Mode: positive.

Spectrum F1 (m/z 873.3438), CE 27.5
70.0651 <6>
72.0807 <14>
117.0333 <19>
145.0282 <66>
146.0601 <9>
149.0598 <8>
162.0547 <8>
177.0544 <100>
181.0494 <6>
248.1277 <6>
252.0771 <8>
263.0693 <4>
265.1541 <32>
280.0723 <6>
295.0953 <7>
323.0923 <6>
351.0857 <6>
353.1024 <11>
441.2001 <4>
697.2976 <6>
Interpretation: Small ions: 72.0807 C4H10N+, 70.0651 C4H8N+.

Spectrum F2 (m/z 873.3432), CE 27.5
89.0384 <6> = C7H5+
107.0492 <4> = C7H7O+
117.0332 <25> = C8H5O+
137.0594 <12> = C8H9O2+
145.0282 <82> = C9H5O2+
145.0645 <5> = C10H9O+
149.0596 <10> = C9H9O2+
162.0544 <5> = C9H8NO2+
167.0702 <11> = C9H11O3+
177.0543 <100> = C10H9O3+
178.0583 <4>
181.0492 <37> = C9H9O4+
195.0642 <5> = C10H11O4+
265.1534 <4> = C14H21N2O3+
291.1332 <12> = C15H19N2O4+
381.1328 <9> = C22H21O6+
397.1275 <11> = C22H21O7+
545.1792 <7> = C31H29O9+
547.1926 <7> = C26H31N2O11+
573.1740 <5> = C32H29O10+
Interpretation: Tentative composition C46H53N2O15+. Estimated probability 0.62.

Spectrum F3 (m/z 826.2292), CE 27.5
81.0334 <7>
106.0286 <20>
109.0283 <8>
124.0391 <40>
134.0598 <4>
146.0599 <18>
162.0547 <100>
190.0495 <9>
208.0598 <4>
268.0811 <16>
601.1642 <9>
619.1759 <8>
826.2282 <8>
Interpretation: Small ions: 124.0391 C6H6NO2+, 109.0283 C6H5O2+, 81.0334 C5H5O+.

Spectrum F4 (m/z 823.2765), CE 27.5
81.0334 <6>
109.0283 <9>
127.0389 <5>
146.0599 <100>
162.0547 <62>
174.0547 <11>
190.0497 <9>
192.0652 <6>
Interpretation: Small ions: 109.0283 C6H5O2+, 81.0334 C5H5O+.

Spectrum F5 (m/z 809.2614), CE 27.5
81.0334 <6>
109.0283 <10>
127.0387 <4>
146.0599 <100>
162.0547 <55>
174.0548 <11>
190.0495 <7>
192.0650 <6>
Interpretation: Small ions: 109.0283 C6H5O2+, 81.0334 C5H5O+.

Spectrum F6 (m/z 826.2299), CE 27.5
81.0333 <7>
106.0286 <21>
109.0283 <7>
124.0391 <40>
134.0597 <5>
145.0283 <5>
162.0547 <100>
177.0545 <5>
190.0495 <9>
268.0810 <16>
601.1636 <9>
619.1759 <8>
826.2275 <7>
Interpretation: Small ions: 124.0391 C6H6NO2+, 109.0283 C6H5O2+, 81.0333 C5H5O+.

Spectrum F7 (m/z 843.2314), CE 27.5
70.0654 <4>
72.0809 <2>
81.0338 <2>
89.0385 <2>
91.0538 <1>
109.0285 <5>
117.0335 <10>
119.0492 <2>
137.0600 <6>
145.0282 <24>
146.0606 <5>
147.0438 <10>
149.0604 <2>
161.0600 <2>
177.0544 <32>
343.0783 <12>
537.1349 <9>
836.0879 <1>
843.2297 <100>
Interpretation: Small ions: 137.0600 C8H9O2+, 109.0285 C6H5O2+, 89.0385 C7H5+, 81.0338 C5H5O+, 72.0809 C4H10N+, 70.0654 C4H8N+.

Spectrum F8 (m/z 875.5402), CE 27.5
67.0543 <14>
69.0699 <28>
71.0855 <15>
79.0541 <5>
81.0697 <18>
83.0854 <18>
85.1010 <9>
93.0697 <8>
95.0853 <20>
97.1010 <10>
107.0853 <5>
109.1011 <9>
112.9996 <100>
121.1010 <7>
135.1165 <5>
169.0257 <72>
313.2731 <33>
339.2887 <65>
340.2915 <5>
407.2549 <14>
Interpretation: Small ions: 121.1010 C9H13+, 109.1011 C8H13+, 107.0853 C8H11+, 97.1010 C7H13+, 95.0853 C7H11+, 93.0697 C7H9+, 85.1010 C6H13+, 83.0854 C6H11+, 81.0697 C6H9+, 71.0855 C5H11+, 69.0699 C5H9+, 67.0543 C5H7+.

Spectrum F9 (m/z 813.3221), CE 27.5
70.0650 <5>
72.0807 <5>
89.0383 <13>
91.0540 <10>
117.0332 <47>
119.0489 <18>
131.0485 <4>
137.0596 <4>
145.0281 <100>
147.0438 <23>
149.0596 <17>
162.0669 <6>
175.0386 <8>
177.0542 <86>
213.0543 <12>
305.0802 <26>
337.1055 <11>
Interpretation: Small ions: 91.0540 C7H7+, 89.0383 C7H5+.

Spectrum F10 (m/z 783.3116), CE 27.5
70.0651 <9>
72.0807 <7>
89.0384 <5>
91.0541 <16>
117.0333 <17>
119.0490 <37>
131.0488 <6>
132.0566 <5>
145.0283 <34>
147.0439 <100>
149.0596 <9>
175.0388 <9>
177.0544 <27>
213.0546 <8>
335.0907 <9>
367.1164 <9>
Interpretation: Small ions: 91.0541 C7H7+, 89.0384 C7H5+, 72.0807 C4H10N+, 70.0651 C4H8N+. Commonly read as 91.0541 (benzyl or tropylium), though other structures fit.

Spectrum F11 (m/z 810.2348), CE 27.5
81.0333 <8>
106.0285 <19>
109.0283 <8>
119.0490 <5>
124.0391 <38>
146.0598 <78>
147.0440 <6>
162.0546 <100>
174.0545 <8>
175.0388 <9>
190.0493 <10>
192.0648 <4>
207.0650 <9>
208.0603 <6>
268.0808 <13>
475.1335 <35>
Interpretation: Small ions: 124.0391 C6H6NO2+, 109.0283 C6H5O2+, 81.0333 C5H5O+.

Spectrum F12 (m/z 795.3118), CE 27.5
91.0541 <17> = C7H7+
119.0490 <51> = C8H7O+
145.0283 <7> = C9H5O2+
147.0439 <100> = C9H7O2+
177.0544 <8> = C10H9O3+
264.0775 <4>
275.0694 <5> = C18H11O3+
292.0721 <7>
303.0645 <15> = C19H11O4+
305.0443 <6>
307.0955 <4> = C19H15O4+
320.0673 <13> = C19H12O5+•
335.0907 <28> = C20H15O5+
367.1169 <48> = C21H19O6+
368.1203 <4>
Interpretation: Tentative composition C44H47N2O12+. Estimated probability 0.61.

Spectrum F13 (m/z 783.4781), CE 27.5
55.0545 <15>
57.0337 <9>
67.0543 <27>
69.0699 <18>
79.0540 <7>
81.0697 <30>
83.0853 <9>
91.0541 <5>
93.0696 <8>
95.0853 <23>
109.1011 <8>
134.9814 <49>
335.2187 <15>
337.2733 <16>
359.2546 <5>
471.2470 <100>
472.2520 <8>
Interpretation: Small ions: 109.1011 C8H13+, 95.0853 C7H11+, 93.0696 C7H9+, 83.0853 C6H11+, 81.0697 C6H9+, 79.0540 C6H7+, 69.0699 C5H9+, 67.0543 C5H7+, 57.0337 C3H5O+, 55.0545 C4H7+.

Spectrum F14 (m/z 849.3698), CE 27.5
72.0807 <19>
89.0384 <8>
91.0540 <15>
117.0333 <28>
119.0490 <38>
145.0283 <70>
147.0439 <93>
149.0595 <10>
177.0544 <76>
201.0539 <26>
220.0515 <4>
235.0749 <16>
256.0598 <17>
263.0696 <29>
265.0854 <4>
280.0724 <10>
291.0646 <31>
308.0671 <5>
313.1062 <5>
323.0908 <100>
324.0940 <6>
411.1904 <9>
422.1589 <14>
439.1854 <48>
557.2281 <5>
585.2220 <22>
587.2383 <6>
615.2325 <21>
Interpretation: Small ions: 91.0540 C7H7+, 89.0384 C7H5+, 72.0807 C4H10N+. Commonly read as 91.0540 (benzyl or tropylium), though other structures fit.

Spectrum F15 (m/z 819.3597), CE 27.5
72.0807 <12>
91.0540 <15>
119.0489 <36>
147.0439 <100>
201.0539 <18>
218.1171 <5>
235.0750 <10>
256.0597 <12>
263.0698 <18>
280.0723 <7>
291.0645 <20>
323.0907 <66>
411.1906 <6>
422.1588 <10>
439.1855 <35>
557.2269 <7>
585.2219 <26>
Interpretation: Small ions: 91.0540 C7H7+, 72.0807 C4H10N+. Commonly read as 91.0540 (benzyl or tropylium), though other structures fit.

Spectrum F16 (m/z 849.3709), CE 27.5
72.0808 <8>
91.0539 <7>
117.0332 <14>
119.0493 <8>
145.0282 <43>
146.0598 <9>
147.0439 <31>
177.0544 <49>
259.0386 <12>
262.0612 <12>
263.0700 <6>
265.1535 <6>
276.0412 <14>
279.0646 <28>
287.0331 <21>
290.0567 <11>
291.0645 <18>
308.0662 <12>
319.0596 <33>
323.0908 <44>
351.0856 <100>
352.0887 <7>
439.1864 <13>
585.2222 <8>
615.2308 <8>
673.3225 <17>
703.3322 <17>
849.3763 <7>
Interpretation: Small ions: 91.0539 C7H7+, 72.0808 C4H10N+.

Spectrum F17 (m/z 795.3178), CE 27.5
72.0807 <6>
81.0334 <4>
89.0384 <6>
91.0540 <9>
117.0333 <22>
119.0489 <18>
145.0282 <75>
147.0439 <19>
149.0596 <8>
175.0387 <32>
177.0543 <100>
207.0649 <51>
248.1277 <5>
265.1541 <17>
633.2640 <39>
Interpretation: Neutral losses: C6H10O5 to 633.2640. Small ions: 91.0540 C7H7+, 89.0384 C7H5+, 72.0807 C4H10N+.

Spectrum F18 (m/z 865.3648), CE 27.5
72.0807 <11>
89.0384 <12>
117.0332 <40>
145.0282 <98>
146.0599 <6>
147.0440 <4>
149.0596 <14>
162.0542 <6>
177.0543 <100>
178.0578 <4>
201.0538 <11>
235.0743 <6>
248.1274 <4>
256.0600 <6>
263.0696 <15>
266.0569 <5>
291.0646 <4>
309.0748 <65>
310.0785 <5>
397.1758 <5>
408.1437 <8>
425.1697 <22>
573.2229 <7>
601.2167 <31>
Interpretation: Small ions: 89.0384 C7H5+, 72.0807 C4H10N+.

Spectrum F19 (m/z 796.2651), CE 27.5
89.0383 <5> = C7H5+
109.0283 <6> = C6H5O2+
117.0332 <20> = C8H5O+
127.0387 <7> = C6H7O3+
145.0282 <68> = C9H5O2+
149.0595 <8> = C9H9O2+
177.0542 <100> = C10H9O3+
303.0855 <14> = C16H15O6+
515.1536 <10> = C26H27O11+
Interpretation: Likely formula C36H42O19 ([M+NH4]+, ion C36H46NO19+). Class: Carboxylic acids and derivatives. Estimated probability 0.98.
Structure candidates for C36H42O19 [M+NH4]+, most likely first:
- Smilaside a, COc1cc(C=CC(=O)OCC2OC(CO)(OC3OC(COC(C)=O)C(OC(C)=O)C(O)C3O)C(OC(=O)C=Cc3ccc(O)c(OC)c3)C2O)ccc1O, p=13%
- COc1cc(C=CC(=O)OCC2OC(CO)(OC3OC(COC(C)=O)C(O)C(O)C3OC(C)=O)C(OC(=O)C=Cc3ccc(O)c(OC)c3)C2O)ccc1O, p=8%
- COc1cc(C=CC(=O)OCC2OC(CO)(OC3OC(COC(C)=O)C(O)C(OC(C)=O)C3O)C(OC(=O)C=Cc3ccc(O)c(OC)c3)C2O)ccc1O, p=3%
- not listed, p=76%

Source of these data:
Source given for the study: Zea mays
Mass spectrometer: Q Exactive
Title: Reference metabolome of Zea mays, several tissues, redundant spectra removed
